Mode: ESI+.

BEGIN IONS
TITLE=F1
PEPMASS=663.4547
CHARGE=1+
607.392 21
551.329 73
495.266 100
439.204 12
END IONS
Likely Tris(2,4-di-tert-butylphenyl)phosphate, CC(C)(C)c1ccc(OP(=O)(Oc2ccc(C(C)(C)C)cc2C(C)(C)C)Oc2ccc(C(C)(C)C)cc2C(C)(C)C)c(C(C)(C)C)c1 or a close isomer (C42H63O4P, [M+H]+). Class: Organic phosphoric acids and derivatives. Retention 83.3 min.
Peak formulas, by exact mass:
439.204 C26H32O4P+
495.266 C30H40O4P+ (C12H24 lost)
551.329 C34H48O4P+ (C8H16 lost)
607.392 C38H56O4P+ (C4H8 lost)
Ranked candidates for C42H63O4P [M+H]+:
Tris(2,4-di-tert-butylphenyl)phosphate, CC(C)(C)c1ccc(OP(=O)(Oc2ccc(C(C)(C)C)cc2C(C)(C)C)Oc2ccc(C(C)(C)C)cc2C(C)(C)C)c(C(C)(C)C)c1: 0.49
tris(3,5-ditert-butylphenyl) phosphate, CC(C)(C)c1cc(OP(=O)(Oc2cc(C(C)(C)C)cc(C(C)(C)C)c2)Oc2cc(C(C)(C)C)cc(C(C)(C)C)c2)cc(C(C)(C)C)c1: 0.04
not listed: 0.47

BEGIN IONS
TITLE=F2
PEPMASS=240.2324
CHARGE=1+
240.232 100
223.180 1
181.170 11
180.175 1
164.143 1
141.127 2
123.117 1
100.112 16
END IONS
Best ion formula, uncertain: C15H30NO+. Retention 83.9 min.
Peak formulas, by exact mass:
100.112 C6H14N+ (C9H16O lost)
123.117 C9H15+ (C6H15NO lost)
141.127 C9H17O+ (C6H13N lost)
240.232 C15H30NO+ (precursor)

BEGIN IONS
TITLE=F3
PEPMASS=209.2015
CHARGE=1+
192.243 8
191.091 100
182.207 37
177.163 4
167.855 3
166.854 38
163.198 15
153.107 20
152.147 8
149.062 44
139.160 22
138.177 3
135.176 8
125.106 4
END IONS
Ion formula C13H25N2+; adduct and structure open. This scan alone may not settle the call. Much of the strong signal is not assigned to this ion. Retention 84.3 min.

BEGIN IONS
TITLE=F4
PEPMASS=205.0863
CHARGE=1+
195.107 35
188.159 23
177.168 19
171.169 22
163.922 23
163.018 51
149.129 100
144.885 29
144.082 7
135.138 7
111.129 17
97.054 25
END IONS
Ion formula C12H13O3+; adduct and structure open. This scan alone may not settle the call. Much of the strong signal is not assigned to this ion. Retention 84.5 min.

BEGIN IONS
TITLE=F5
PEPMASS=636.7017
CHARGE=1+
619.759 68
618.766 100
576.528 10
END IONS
Best ion formula, uncertain: C43H90NO+. Retention 84.1 min.

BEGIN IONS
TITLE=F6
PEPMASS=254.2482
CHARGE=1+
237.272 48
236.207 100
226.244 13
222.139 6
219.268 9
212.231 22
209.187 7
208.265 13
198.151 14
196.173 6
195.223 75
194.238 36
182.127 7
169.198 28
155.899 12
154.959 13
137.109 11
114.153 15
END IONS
Best ion formula, uncertain: C16H32NO+. This scan alone may not settle the call. Much of the strong signal is not assigned to this ion. Retention 84.4 min.

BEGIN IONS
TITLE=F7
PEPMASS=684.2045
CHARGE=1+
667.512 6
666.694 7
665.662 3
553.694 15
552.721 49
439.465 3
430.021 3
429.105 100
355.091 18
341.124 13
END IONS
Reads as siloxane background ion. This scan alone may not settle the call. Retention 83.8 min.

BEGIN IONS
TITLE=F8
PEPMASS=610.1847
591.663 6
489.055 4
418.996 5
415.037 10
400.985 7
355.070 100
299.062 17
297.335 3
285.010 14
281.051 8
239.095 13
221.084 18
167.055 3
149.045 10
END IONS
Reads as siloxane background ion. Retention 83.7 min.

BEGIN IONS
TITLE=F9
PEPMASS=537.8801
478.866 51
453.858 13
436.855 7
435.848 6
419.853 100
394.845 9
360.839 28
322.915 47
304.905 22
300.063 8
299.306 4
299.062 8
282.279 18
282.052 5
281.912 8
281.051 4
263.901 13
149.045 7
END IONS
Reads as inorganic or metal-containing ion. Retention 84.6 min.

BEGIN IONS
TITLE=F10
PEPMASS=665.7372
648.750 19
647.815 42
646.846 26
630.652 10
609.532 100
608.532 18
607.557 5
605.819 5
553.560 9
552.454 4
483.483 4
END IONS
Reads as inorganic or metal-containing ion. This scan alone may not settle the call. Retention 83.4 min.

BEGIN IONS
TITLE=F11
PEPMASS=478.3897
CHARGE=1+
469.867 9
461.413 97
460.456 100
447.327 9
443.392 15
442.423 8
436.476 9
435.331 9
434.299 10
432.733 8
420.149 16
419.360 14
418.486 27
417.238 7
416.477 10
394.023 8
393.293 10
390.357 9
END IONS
Best ion formula, uncertain: C29H52NO4+. This scan alone may not settle the call. Much of the strong signal is not assigned to this ion. Retention 84.2 min.

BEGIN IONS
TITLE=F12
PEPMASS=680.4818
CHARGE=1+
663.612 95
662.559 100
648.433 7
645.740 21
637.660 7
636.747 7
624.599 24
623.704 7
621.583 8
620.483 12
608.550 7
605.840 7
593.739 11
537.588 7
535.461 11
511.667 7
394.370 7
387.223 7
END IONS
Best ion formula, uncertain: C42H67NO4P+. This ion alone may not settle the call. Much of the strong signal is not assigned to this ion. Retention 84.5 min.

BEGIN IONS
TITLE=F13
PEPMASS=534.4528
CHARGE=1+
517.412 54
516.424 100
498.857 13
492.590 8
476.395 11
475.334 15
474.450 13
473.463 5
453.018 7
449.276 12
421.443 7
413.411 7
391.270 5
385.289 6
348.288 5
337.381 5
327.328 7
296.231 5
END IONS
Best ion formula, uncertain: C33H60NO4+. This scan alone may not settle the call. Retention 83.3 min.

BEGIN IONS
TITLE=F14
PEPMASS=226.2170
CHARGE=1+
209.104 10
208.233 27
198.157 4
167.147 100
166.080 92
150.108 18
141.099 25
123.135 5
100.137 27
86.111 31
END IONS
Best ion formula, uncertain: C14H28NO+. Much of the strong signal is not assigned to this ion. Retention 84.6 min.

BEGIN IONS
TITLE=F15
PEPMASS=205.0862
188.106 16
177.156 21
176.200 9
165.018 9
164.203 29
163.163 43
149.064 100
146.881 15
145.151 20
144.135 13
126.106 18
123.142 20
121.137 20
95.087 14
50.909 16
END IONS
Ion formula C12H13O3+; adduct and structure open. This scan alone may not settle the call. Much of the strong signal is not assigned to this ion. Retention 83.4 min.

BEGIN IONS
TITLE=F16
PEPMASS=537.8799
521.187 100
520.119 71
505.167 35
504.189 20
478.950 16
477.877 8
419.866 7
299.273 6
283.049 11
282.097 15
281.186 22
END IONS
Reads as inorganic or metal-containing ion. This scan alone may not settle the call. Retention 83.5 min.

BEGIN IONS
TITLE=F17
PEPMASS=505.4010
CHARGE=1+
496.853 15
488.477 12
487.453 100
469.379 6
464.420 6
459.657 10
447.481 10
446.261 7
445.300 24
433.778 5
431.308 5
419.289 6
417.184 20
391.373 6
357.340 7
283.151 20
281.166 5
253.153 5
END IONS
Best ion formula, uncertain: C30H53N2O4+. This scan alone may not settle the call. Much of the strong signal is not assigned to this ion. Retention 84.6 min.

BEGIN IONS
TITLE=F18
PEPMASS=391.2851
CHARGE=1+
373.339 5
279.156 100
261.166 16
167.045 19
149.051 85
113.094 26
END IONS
Best ion formula, uncertain: C24H39O4+. This scan alone may not settle the call. Much of the strong signal is not assigned to this ion. Retention 83.5 min.

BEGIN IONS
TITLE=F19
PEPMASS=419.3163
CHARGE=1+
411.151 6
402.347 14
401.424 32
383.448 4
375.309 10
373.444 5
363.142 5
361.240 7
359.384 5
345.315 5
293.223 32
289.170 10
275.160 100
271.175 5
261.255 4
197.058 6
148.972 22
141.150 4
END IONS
Best ion formula, uncertain: C26H43O4+. Much of the strong signal is not assigned to this ion. Retention 84.3 min.

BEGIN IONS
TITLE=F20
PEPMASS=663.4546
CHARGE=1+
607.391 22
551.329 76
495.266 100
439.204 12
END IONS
Likely Tris(2,4-di-tert-butylphenyl)phosphate, CC(C)(C)c1ccc(OP(=O)(Oc2ccc(C(C)(C)C)cc2C(C)(C)C)Oc2ccc(C(C)(C)C)cc2C(C)(C)C)c(C(C)(C)C)c1 or a close isomer (C42H63O4P, [M+H]+). Class: Organic phosphoric acids and derivatives. Retention 84.4 min.
Peak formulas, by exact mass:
439.204 C26H32O4P+
495.266 C30H40O4P+ (C12H24 lost)
551.329 C34H48O4P+ (C8H16 lost)
607.391 C38H56O4P+ (C4H8 lost)
Ranked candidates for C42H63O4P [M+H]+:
Tris(2,4-di-tert-butylphenyl)phosphate, CC(C)(C)c1ccc(OP(=O)(Oc2ccc(C(C)(C)C)cc2C(C)(C)C)Oc2ccc(C(C)(C)C)cc2C(C)(C)C)c(C(C)(C)C)c1: 0.49
tris(3,5-ditert-butylphenyl) phosphate, CC(C)(C)c1cc(OP(=O)(Oc2cc(C(C)(C)C)cc(C(C)(C)C)c2)Oc2cc(C(C)(C)C)cc(C(C)(C)C)c2)cc(C(C)(C)C)c1: 0.04
not listed: 0.47

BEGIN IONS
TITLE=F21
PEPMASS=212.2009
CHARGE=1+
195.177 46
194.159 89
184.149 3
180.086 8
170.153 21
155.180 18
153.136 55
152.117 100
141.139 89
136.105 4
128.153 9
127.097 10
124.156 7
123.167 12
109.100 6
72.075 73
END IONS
Best ion formula, uncertain: C13H26NO+. Much of the strong signal is not assigned to this ion. Retention 84.1 min.

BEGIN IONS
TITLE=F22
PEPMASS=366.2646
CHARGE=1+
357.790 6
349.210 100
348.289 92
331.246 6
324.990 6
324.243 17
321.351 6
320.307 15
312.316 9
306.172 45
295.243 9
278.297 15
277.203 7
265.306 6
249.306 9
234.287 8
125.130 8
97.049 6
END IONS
Best ion formula, uncertain: C21H36NO4+. This scan alone may not settle the call. Much of the strong signal is not assigned to this ion. Retention 84.4 min.

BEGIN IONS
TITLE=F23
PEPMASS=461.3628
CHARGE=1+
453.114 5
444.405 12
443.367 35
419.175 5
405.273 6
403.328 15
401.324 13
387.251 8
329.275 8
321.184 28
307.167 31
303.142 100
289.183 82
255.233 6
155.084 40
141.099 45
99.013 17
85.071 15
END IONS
Best ion formula, uncertain: C29H49O4+. This scan alone may not settle the call. Much of the strong signal is not assigned to this ion. Retention 84.2 min.

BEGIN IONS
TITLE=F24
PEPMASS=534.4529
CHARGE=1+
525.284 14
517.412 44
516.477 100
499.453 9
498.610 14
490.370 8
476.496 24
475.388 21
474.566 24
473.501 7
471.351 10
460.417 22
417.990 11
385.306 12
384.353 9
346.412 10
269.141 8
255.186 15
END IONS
Best ion formula, uncertain: C33H60NO4+. This scan alone may not settle the call. Retention 84.4 min.

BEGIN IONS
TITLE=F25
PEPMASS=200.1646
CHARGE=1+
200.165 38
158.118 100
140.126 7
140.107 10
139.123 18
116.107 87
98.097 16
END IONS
Ion C11H22NO2+, likely [M+H]+ of C11H21NO2; structure open. Retention 84.0 min.
Peak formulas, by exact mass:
98.097 C6H12N+ (C5H10O2 lost)
116.107 C6H14NO+ (C5H8O lost)
140.107 C8H14NO+ (C3H8O lost)
158.118 C8H16NO2+ (C3H6 lost)
200.165 C11H22NO2+ (precursor)

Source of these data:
Sample origin: Homo sapiens
Instrument: LTQ Orbitrap Velos
Study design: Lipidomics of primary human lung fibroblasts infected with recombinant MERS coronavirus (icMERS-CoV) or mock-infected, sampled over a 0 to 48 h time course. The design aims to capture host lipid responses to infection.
Sample metadata: treatment: mock infection (control); time: 0 h; method: lipidomics LC-MS/MS, HSST3 column, positive mode; material: primary lung fibroblasts
Dataset: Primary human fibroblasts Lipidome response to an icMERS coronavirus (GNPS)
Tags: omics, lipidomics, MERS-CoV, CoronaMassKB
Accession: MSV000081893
